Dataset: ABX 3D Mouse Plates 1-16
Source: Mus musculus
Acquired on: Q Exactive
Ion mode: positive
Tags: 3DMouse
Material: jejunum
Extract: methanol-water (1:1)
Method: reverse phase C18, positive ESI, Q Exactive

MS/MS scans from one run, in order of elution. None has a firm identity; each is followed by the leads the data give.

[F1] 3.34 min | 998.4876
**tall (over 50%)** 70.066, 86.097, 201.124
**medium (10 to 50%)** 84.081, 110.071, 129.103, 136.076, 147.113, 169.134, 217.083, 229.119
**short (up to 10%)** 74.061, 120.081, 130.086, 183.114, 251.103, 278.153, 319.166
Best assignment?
Ion C44H72N9O15S+, likely [M+H]+ of C44H71N9O15S; structure open. Class: Polypeptides.
Ranked candidates for C44H71N9O15S [M+H]+: CSCCC(NC(=O)C(CC(C)C)NC(=O)C(Cc1ccc(O)cc1)NC(=O)C(CC(=O)O)NC(=O)C(NC(=O)C(CC(C)C)NC(=O)C(N)CC(=O)O)C(C)O)C(=O)NC(CCCCN)C(=O)O (in silico), p=0.10 | none of these, p=0.90
Fragment ions: 70.066 C4H8N+ | 74.061 C3H8NO+ | 84.081 C5H10N+ | 86.097 C5H12N+ | 110.071 C5H8N3+ | 120.081 C8H10N+ | 130.086 C6H12NO2+ | 136.076 C8H10NO+ | 147.113 C6H15N2O2+ | 169.134 C9H17N2O+ | 201.124 C9H17N2O3+

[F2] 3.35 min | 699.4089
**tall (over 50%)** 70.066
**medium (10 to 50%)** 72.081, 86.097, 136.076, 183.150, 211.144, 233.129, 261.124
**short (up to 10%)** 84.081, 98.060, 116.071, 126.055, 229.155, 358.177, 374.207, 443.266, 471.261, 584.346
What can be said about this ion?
Ion C36H55N6O8+, likely [M+H]+ of C36H54N6O8; structure open. Class: Polypeptides.
Fragment ions: 70.066 C4H8N+ | 72.081 C4H10N+ | 84.081 C5H10N+ | 86.097 C5H12N+ | 98.060 C5H8NO+ | 116.071 C5H10NO2+ | 126.055 C6H8NO2+ | 136.076 C8H10NO+ | 183.150 C10H19N2O+ | 211.144 C11H19N2O2+ | 229.155 C11H21N2O3+ | 233.129 C13H17N2O2+ | 261.124 C14H17N2O3+ | 358.177 C19H24N3O4+ | 374.207 C20H28N3O4+ | 471.261 C25H35N4O5+ | 584.346 C31H46N5O6+

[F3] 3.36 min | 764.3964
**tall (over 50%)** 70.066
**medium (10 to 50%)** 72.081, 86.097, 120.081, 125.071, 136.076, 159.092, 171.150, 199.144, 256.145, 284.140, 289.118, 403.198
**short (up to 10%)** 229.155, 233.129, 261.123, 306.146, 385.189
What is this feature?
[M+H]+ of C39H53N7O9; probably CC(C)C(N)C(=O)NC(C(=O)NC(Cc1ccc(O)cc1)C(=O)N1CCCC1C(=O)NC(Cc1c[nH]c2ccccc12)C(=O)NC(C(=O)O)C(C)O)C(C)C or a near isomer. Class: Polypeptides.
Ranked candidates for C39H53N7O9 [M+H]+: CC(C)C(N)C(=O)NC(C(=O)NC(Cc1ccc(O)cc1)C(=O)N1CCCC1C(=O)NC(Cc1c[nH]c2ccccc12)C(=O)NC(C(=O)O)C(C)O)C(C)C, p=0.77 | none of these, p=0.23
Fragment ions: 70.066 C4H8N+ | 72.081 C4H10N+ | 86.097 C5H12N+ | 120.081 C8H10N+ | 125.071 C6H9N2O+ | 136.076 C8H10NO+ | 159.092 C10H11N2+ | 171.150 C9H19N2O+ | 199.144 C10H19N2O2+ | 229.155 C11H21N2O3+ | 233.129 C13H17N2O2+ | 256.145 C15H18N3O+ | 261.123 C14H17N2O3+ | 284.140 C16H18N3O2+ | 289.118 C15H17N2O4+ | 385.189 C20H25N4O4+

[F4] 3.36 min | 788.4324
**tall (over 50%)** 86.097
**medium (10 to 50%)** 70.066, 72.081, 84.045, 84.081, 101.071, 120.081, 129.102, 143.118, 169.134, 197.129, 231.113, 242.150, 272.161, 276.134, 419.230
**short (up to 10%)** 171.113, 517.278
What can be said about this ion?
Ion C37H58N9O10+, likely [M+H]+ of C37H57N9O10; structure open. Class: Polypeptides.
Fragment ions: 70.066 C4H8N+ | 72.081 C4H10N+ | 84.045 C4H6NO+ | 84.081 C5H10N+ | 86.097 C5H12N+ | 101.071 C4H9N2O+ | 120.081 C8H10N+ | 143.118 C7H15N2O+ | 169.134 C9H17N2O+ | 171.113 C8H15N2O2+ | 197.129 C10H17N2O2+ | 231.113 C13H15N2O2+ | 242.150 C11H20N3O3+ | 272.161 C12H22N3O4+ | 276.134 C14H18N3O3+

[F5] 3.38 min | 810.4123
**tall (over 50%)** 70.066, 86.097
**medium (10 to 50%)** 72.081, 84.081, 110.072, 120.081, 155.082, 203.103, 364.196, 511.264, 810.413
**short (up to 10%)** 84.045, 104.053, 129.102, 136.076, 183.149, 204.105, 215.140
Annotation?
Ion C37H57N9NaO10+, likely [M+Na]+ of C37H57N9O10; structure open. This ion alone may not settle the call.
Fragment ions: 70.066 C4H8N+ | 72.081 C4H10N+ | 84.045 C4H6NO+ | 84.081 C5H10N+ | 86.097 C5H12N+ | 110.072 C5H8N3+ | 120.081 C8H10N+ | 136.076 C8H10NO+ | 155.082 C7H11N2O2+ | 183.149 C10H19N2O+ | 203.103 C8H15N2O4+ | 215.140 C10H19N2O3+ | 810.413 precursor

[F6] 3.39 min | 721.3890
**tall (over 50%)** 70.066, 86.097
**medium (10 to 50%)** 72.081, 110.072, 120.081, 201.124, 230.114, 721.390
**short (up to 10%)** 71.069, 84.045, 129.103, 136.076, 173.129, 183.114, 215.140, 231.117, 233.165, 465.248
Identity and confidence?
Ion formula probably C33H53N8O10+. This ion alone may not settle the call.
Fragment ions: 70.066 C4H8N+ | 72.081 C4H10N+ | 84.045 C4H6NO+ | 86.097 C5H12N+ | 110.072 C5H8N3+ | 120.081 C8H10N+ | 136.076 C8H10NO+ | 173.129 C8H17N2O2+ | 183.114 C9H15N2O2+ | 201.124 C9H17N2O3+ | 215.140 C10H19N2O3+ | 230.114 C9H16N3O4+ | 233.165 C14H21N2O+ | 721.390 precursor

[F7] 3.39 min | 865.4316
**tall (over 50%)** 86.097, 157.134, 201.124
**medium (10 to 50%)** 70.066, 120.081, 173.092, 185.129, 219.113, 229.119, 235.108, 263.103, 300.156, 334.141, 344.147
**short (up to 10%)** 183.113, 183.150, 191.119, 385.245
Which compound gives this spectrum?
Ion formula probably C39H61N8O14+.
Fragment ions: 70.066 C4H8N+ | 86.097 C5H12N+ | 120.081 C8H10N+ | 157.134 C8H17N2O+ | 173.092 C7H13N2O3+ | 183.113 C9H15N2O2+ | 183.150 C10H19N2O+ | 185.129 C9H17N2O2+ | 191.119 C11H15N2O+ | 201.124 C9H17N2O3+ | 219.113 C12H15N2O2+ | 229.119 C10H17N2O4+ | 235.108 C12H15N2O3+ | 263.103 C13H15N2O4+ | 300.156 C13H22N3O5+

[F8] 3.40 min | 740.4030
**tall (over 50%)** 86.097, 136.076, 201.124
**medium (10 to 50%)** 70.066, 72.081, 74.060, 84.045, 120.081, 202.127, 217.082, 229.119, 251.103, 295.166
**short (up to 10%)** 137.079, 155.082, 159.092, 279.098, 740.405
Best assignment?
By mass alone: 159.092 C10H11N2+, 155.082 C7H11N2O2+, 136.076 C8H10NO+, 120.081 C8H10N+, 86.097 C5H12N+, 84.045 C4H6NO+, 74.060 C3H8NO+, 72.081 C4H10N+, 70.066 C4H8N+. Formula: undetermined. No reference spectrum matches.

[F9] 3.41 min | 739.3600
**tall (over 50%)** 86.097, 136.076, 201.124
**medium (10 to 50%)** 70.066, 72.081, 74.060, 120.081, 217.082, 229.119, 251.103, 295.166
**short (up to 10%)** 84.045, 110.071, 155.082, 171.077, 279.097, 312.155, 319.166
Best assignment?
By mass alone: 171.077 C7H11N2O3+, 155.082 C7H11N2O2+, 136.076 C8H10NO+, 120.081 C8H10N+, 110.071 C5H8N3+, 86.097 C5H12N+, 84.045 C4H6NO+, 74.060 C3H8NO+, 72.081 C4H10N+, 70.066 C4H8N+. Tentative formulas, best first: C43H51N2O9+ 0.08. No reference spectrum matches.

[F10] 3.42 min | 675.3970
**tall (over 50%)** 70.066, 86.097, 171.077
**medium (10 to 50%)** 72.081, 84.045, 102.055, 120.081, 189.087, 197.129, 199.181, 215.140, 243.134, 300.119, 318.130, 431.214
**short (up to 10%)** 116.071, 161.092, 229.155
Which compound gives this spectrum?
By mass alone: 171.077 C7H11N2O3+, 161.092 C6H13N2O3+, 120.081 C8H10N+, 116.071 C5H10NO2+, 102.055 C4H8NO2+, 86.097 C5H12N+, 84.045 C4H6NO+, 72.081 C4H10N+, 70.066 C4H8N+. Formula: undetermined. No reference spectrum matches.

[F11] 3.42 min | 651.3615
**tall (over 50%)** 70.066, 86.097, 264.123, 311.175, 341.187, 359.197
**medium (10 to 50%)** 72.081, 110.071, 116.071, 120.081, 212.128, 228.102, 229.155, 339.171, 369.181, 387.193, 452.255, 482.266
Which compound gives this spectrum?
Ion formula probably C32H51N4O10+.
Fragment ions: 70.066 C4H8N+ | 72.081 C4H10N+ | 86.097 C5H12N+ | 110.071 C5H8N3+ | 116.071 C5H10NO2+ | 120.081 C8H10N+ | 212.128 C11H18NO3+ | 228.102 C14H14NO2+ | 229.155 C11H21N2O3+ | 264.123 C14H18NO4+ | 311.175 C19H23N2O2+ | 339.171 C20H23N2O3+ | 341.187 C20H25N2O3+ | 359.197 C20H27N2O4+ | 369.181 C21H25N2O4+ | 387.193 C21H27N2O5+ | 452.255 C28H36O5+• | 482.266 C29H38O6+•

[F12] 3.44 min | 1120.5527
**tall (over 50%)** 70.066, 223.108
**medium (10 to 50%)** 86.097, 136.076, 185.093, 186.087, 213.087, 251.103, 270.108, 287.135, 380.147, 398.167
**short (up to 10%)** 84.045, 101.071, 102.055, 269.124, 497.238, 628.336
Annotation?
By mass alone: 136.076 C8H10NO+, 102.055 C4H8NO2+, 101.071 C4H9N2O+, 86.097 C5H12N+, 84.045 C4H6NO+, 70.066 C4H8N+. Formula: undetermined. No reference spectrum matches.

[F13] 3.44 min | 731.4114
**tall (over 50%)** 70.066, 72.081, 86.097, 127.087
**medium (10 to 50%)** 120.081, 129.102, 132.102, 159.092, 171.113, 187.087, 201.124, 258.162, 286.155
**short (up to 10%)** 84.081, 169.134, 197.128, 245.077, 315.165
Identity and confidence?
By mass alone: 171.113 C8H15N2O2+, 169.134 C9H17N2O+, 159.092 C10H11N2+, 127.087 C6H11N2O+, 120.081 C8H10N+, 86.097 C5H12N+, 84.081 C5H10N+, 72.081 C4H10N+, 70.066 C4H8N+. Tentative formulas, best first: C39H59N2O11+ 0.13. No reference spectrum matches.

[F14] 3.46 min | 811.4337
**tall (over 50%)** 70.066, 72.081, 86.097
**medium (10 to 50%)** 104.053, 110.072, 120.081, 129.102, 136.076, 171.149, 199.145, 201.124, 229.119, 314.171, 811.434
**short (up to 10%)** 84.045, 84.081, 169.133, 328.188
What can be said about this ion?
Ion C38H60N8NaO10+, likely [M+Na]+ of C38H60N8O10; structure open. Class: Polypeptides. This ion alone may not settle the call.
Fragment ions: 70.066 C4H8N+ | 72.081 C4H10N+ | 84.045 C4H6NO+ | 84.081 C5H10N+ | 86.097 C5H12N+ | 110.072 C5H8N3+ | 120.081 C8H10N+ | 136.076 C8H10NO+ | 169.133 C9H17N2O+ | 171.149 C9H19N2O+ | 199.145 C10H19N2O2+ | 201.124 C9H17N2O3+ | 811.434 precursor

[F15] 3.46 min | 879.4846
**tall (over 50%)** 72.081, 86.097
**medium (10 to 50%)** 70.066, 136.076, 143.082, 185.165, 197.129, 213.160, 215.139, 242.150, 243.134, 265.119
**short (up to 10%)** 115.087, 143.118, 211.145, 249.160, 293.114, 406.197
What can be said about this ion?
Ion formula probably C41H67N8O13+.
Fragment ions: 70.066 C4H8N+ | 72.081 C4H10N+ | 86.097 C5H12N+ | 115.087 C5H11N2O+ | 136.076 C8H10NO+ | 143.082 C6H11N2O2+ | 143.118 C7H15N2O+ | 185.165 C10H21N2O+ | 197.129 C10H17N2O2+ | 211.145 C11H19N2O2+ | 213.160 C11H21N2O2+ | 215.139 C10H19N2O3+ | 242.150 C11H20N3O3+ | 243.134 C11H19N2O4+ | 249.160 C14H21N2O2+ | 293.114 C14H17N2O5+
